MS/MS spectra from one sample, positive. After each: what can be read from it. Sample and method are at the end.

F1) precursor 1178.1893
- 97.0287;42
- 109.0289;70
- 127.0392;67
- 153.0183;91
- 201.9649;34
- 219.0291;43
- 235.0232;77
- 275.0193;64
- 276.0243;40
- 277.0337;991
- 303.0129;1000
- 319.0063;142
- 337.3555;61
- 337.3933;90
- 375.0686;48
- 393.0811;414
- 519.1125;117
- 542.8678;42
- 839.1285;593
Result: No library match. No confident formula. Small ions: 127.0392 C6H7O3+, 109.0289 C6H5O2+. RT 318 s.

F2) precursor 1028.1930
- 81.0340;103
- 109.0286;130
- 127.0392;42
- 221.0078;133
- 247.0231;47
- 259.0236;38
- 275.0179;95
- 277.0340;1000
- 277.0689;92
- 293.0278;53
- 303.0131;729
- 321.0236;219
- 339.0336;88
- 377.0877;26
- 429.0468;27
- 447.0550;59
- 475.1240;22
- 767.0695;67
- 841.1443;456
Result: Ion C45H42NO27+, likely [M+NH4]+ of C45H38O27; structure open. (p = 0.86). RT 316 s.
Assigned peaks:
- 841.1443: C38H33O22+
- 447.0550: C20H15O12+
- 339.0336: C14H11O10+
- 321.0236: C14H9O9+
- 277.0340: C13H9O7+
- 275.0179: C13H7O7+
- 247.0231: C12H7O6+
- 127.0392: C6H7O3+
- 109.0286: C6H5O2+
- 81.0340: C5H5O+
Ranked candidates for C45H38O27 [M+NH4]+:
- 0.15 CCCCOC(=O)CC1C(=O)OC2C3COC(=O)c4cc(O)c(O)c(O)c4-c4c(cc(O)c(O)c4O)C(=O)OC2C(OC(=O)c2cc(O)c(O)c4c2C1C(O)C(=O)O4)C(OC(=O)c1cc(O)c(O)c(O)c1)O3 (in silico)
- 0.85 other

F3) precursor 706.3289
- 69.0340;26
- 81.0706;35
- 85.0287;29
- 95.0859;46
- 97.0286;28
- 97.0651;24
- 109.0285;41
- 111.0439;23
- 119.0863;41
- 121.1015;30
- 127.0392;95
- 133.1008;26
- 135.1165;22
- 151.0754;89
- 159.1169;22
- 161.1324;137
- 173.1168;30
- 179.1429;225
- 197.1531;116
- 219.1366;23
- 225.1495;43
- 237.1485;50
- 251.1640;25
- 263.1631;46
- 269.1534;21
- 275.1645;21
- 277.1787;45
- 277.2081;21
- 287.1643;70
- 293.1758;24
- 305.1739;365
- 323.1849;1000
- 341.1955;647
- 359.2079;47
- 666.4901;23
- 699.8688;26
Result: Best ion formula, uncertain: C32H52NO16+. A better scan would help confirm this. (p = 0.84). RT 308 s.
Assigned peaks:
- 359.2079: C18H31O7+
- 341.1955: C18H29O6+
- 323.1849: C18H27O5+
- 305.1739: C18H25O4+
- 287.1643: C18H23O3+
- 237.1485: C14H21O3+
- 225.1495: C13H21O3+
- 197.1531: C12H21O2+
- 179.1429: C12H19O+
- 161.1324: C12H17+
- 151.0754: C9H11O2+
- 127.0392: C6H7O3+
- 119.0863: C9H11+
- 109.0285: C6H5O2+
- 95.0859: C7H11+

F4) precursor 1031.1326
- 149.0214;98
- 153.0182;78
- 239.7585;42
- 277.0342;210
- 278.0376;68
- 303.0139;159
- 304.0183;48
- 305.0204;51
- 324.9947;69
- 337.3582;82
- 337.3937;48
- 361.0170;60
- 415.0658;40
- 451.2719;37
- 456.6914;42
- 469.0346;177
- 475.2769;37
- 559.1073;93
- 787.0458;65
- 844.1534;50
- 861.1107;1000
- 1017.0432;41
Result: Best ion formula, uncertain: C45H36NaO27+. This ion alone may not settle the call. (p = 0.80). RT 309 s.
Assigned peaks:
- 861.1107: C38H30NaO22+
- 415.0658: C20H15O10+
- 361.0170: C14H10NaO10+
- 277.0342: C13H9O7+
- 153.0182: C7H5O4+
- 149.0214: C6H6NaO3+

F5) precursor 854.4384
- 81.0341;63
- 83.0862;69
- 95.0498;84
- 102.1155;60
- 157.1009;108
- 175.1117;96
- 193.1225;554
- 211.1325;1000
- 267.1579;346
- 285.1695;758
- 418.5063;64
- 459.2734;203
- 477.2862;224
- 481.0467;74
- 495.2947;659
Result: Best ion formula, uncertain: C39H68NO19+. (p = 0.68). RT 330 s.
Assigned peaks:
- 495.2947: C27H43O8+
- 477.2862: C27H41O7+
- 459.2734: C27H39O6+
- 285.1695: C15H25O5+
- 211.1325: C12H19O3+
- 193.1225: C12H17O2+
- 175.1117: C12H15O+
- 157.1009: C12H13+
- 95.0498: C6H7O+
- 83.0862: C6H11+
- 81.0341: C5H5O+

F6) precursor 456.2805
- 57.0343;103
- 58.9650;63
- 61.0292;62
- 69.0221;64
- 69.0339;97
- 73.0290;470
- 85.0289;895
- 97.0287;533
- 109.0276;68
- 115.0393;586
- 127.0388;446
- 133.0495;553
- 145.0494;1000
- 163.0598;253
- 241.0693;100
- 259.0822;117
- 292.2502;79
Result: [M+NH4]+ of C20H38O10; a weak lead is CCCCCCCCOC1OC(COC2OC(C)C(O)C(O)C2O)C(O)C(O)C1O or something close to it. Likely class: Fatty Acyls. (p = 0.52). RT 352 s.
Assigned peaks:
- 163.0598: C6H11O5+
- 145.0494: C6H9O4+
- 133.0495: C5H9O4+
- 127.0388: C6H7O3+
- 115.0393: C5H7O3+
- 109.0276: C6H5O2+
- 97.0287: C5H5O2+
- 85.0289: C4H5O2+
- 73.0290: C3H5O2+
- 69.0339: C4H5O+
- 61.0292: C2H5O2+
- 57.0343: C3H5O+

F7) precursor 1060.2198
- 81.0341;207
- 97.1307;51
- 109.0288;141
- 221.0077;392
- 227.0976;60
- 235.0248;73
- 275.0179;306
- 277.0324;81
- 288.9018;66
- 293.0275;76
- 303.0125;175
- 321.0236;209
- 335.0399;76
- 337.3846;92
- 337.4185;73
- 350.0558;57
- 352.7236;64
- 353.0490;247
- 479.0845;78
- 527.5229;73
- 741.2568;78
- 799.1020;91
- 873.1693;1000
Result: Best ion formula, uncertain: C46H46NO28+. (p = 0.58). RT 327 s.
Assigned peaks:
- 873.1693: C39H37O23+
- 799.1020: C35H27O22+
- 350.0558: C8H16NO14+
- 335.0399: C15H11O9+
- 321.0236: C14H9O9+
- 275.0179: C13H7O7+
- 235.0248: C11H7O6+
- 109.0288: C6H5O2+
- 81.0341: C5H5O+

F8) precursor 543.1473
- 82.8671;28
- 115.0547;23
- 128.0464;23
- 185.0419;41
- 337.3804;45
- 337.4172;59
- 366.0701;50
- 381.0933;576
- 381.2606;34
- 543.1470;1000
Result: Best ion formula, uncertain: C25H28NaO12+. (p = 0.83). RT 336 s.
Assigned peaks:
- 543.1470: precursor
- 381.0933: C19H18NaO7+
- 185.0419: C6H10NaO5+
- 115.0547: C9H7+
Ranked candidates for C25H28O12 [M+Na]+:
- 0.17 COc1cc(O)c2c(=O)c(OC)c(-c3cc(C)c(OC)cc3OC3OC(CO)C(O)C(O)C3O)oc2c1
- 0.10 Quercetin 5,7,3',4'-tetramethyl ether 3-galactoside, COc1cc(OC)c2c(=O)c(OC3OC(CO)C(O)C(O)C3O)c(-c3ccc(OC)c(OC)c3)oc2c1
- 0.08 Lethedoside b, COc1cc(OC2OC(CO)C(O)C(O)C2O)c2c(=O)cc(-c3cc(OC)c(OC)c(OC)c3)oc2c1
- 0.05 CCCOc1cc(OC2OC(CO)C(O)C(O)C2O)cc2oc(-c3ccc(O)c(O)c3)c(OC)c(=O)c12
- 0.05 COc1ccc(OC)c(-c2oc3cc(OC)c(OC)cc3c(=O)c2OC2OC(CO)C(O)C(O)C2O)c1
- 0.55 other

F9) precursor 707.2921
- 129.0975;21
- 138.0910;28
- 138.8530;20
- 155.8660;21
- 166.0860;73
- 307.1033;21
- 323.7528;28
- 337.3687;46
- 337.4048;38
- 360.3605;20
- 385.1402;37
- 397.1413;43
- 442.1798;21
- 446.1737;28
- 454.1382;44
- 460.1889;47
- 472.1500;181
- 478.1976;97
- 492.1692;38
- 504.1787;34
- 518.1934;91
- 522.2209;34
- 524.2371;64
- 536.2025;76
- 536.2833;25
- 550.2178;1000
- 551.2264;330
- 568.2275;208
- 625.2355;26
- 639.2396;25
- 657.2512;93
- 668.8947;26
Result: Ion C36H43N4O11+, likely [M+H]+ of C36H42N4O11; structure open. (p = 0.75). RT 316 s.
Assigned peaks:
- 568.2275: C29H34N3O9+
- 550.2178: C29H32N3O8+
- 536.2025: C28H30N3O8+
- 518.1934: C28H28N3O7+
- 478.1976: C26H28N3O6+
- 472.1500: C26H22N3O6+
- 166.0860: C9H12NO2+

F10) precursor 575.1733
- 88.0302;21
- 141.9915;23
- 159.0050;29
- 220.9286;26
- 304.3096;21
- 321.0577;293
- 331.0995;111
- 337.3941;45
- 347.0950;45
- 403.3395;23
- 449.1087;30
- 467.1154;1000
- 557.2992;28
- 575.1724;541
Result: Likely benzyl 2-neohesperidosyloxy-6-hydroxybenzoate, CC1OC(OC2C(Oc3cccc(O)c3C(=O)OCc3ccccc3)OC(CO)C(O)C2O)C(O)C(O)C1O or a close isomer (C26H32O13, [M+Na]+). (p = 0.79). RT 333 s.
Assigned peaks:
- 575.1724: precursor
- 467.1154: C19H24NaO12+
- 347.0950: C12H20NaO10+
- 331.0995: C12H20NaO9+
- 321.0577: C13H14NaO8+
Ranked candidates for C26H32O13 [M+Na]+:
- 0.11 benzyl 2-neohesperidosyloxy-6-hydroxybenzoate, CC1OC(OC2C(Oc3cccc(O)c3C(=O)OCc3ccccc3)OC(CO)C(O)C2O)C(O)C(O)C1O
- 0.89 other

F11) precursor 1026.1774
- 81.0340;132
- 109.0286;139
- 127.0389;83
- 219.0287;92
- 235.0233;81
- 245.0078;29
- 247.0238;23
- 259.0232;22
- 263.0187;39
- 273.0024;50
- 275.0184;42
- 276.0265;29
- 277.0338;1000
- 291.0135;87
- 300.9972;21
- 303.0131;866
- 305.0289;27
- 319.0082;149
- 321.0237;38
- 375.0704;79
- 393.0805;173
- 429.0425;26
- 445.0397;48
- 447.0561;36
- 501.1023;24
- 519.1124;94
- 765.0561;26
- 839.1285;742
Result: Best ion formula, uncertain: C45H40NO27+. (p = 0.81). RT 312 s.
Assigned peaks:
- 839.1285: C38H31O22+
- 519.1124: C24H23O13+
- 445.0397: C20H13O12+
- 393.0805: C18H17O10+
- 375.0704: C18H15O9+
- 291.0135: C13H7O8+
- 277.0338: C13H9O7+
- 275.0184: C13H7O7+
- 235.0233: C11H7O6+
- 219.0287: C11H7O5+
- 127.0389: C6H7O3+
- 109.0286: C6H5O2+
- 81.0340: C5H5O+

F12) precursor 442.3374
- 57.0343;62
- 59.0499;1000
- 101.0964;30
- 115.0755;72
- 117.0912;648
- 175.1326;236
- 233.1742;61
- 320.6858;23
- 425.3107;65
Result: Likely PPG (7), CC(O)COC(C)COC(C)COC(C)COC(C)COC(C)COC(C)CO (C21H44O8, [M+NH4]+). (p = 0.86). RT 372 s.
Assigned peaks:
- 425.3107: C21H45O8+
- 233.1742: C12H25O4+
- 175.1326: C9H19O3+
- 117.0912: C6H13O2+
- 115.0755: C6H11O2+
- 59.0499: C3H7O+
- 57.0343: C3H5O+
Ranked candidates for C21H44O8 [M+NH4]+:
- 0.86 PPG (7), CC(O)COC(C)COC(C)COC(C)COC(C)COC(C)COC(C)CO
- 0.03 CC(O)COCC(C)OCC(C)OCC(C)OCC(C)OCC(C)OCC(C)O
- 0.11 other

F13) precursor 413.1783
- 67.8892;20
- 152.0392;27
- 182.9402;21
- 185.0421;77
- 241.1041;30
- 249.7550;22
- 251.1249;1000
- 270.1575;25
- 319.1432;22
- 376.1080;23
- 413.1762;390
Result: Best ion formula, uncertain: C18H30NaO9+. (p = 0.72). RT 321 s.
Assigned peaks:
- 413.1762: precursor
- 251.1249: C12H20NaO4+
- 185.0421: C6H10NaO5+

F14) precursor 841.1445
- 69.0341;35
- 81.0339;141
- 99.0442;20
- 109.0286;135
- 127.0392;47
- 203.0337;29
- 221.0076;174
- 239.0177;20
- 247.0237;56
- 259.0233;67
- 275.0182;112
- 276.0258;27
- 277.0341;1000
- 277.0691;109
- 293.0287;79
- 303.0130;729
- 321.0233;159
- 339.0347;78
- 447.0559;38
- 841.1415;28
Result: Best ion formula, uncertain: C38H33O22+. (p = 0.64). RT 315 s.
Assigned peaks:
- 841.1415: precursor
- 339.0347: C14H11O10+
- 321.0233: C14H9O9+
- 293.0287: C13H9O8+
- 277.0341: C13H9O7+
- 275.0182: C13H7O7+
- 259.0233: C13H7O6+
- 247.0237: C12H7O6+
- 127.0392: C6H7O3+
- 109.0286: C6H5O2+
- 81.0339: C5H5O+

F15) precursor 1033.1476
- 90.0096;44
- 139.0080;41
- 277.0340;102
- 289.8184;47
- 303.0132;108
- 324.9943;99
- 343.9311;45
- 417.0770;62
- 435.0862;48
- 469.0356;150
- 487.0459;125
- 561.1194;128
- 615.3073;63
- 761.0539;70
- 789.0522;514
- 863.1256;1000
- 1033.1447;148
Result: Ion C45H38NaO27+, likely [M+Na]+ of C45H38O27; structure open. This ion alone may not settle the call. (p = 0.80). RT 315 s.
Assigned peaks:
- 1033.1447: precursor
- 863.1256: C38H32NaO22+
- 789.0522: C34H22NaO21+
- 435.0862: C27H15O6+
- 277.0340: C13H9O7+

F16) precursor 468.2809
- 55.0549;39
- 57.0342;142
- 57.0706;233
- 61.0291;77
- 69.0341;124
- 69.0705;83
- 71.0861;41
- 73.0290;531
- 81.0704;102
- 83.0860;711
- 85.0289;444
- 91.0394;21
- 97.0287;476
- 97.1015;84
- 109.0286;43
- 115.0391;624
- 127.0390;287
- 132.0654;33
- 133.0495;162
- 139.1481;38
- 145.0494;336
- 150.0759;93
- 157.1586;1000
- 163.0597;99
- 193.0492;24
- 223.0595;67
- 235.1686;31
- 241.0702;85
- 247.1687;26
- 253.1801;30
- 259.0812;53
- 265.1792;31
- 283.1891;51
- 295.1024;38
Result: [M+NH4]+ of C21H38O10; a weak lead is CC(C)=CCCC(C)CCOC1OC(COC2OCC(O)C(O)C2O)C(O)C(O)C1O or something close to it. (p = 0.51). RT 344 s.
Assigned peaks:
- 241.0702: C11H13O6+
- 223.0595: C11H11O5+
- 163.0597: C6H11O5+
- 157.1586: C10H21O+
- 150.0759: C5H12NO4+
- 145.0494: C6H9O4+
- 133.0495: C5H9O4+
- 127.0390: C6H7O3+
- 115.0391: C5H7O3+
- 109.0286: C6H5O2+
- 97.1015: C7H13+
- 97.0287: C5H5O2+
- 85.0289: C4H5O2+
- 83.0860: C6H11+
- 81.0704: C6H9+
- 73.0290: C3H5O2+
- 71.0861: C5H11+
- 69.0705: C5H9+
- 69.0341: C4H5O+
- 61.0291: C2H5O2+
- 57.0706: C4H9+
- 57.0342: C3H5O+
Ranked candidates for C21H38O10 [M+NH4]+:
- 0.18 CC(C)=CCCC(C)CCOC1OC(COC2OCC(O)C(O)C2O)C(O)C(O)C1O
- 0.82 other

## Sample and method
Organism: Pelargonium
Instrument: Orbitrap Fusion
Material: flower
Setting: botanical garden, adult live plants
Title: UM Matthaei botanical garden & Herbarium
Keywords: Plant peptides
Repository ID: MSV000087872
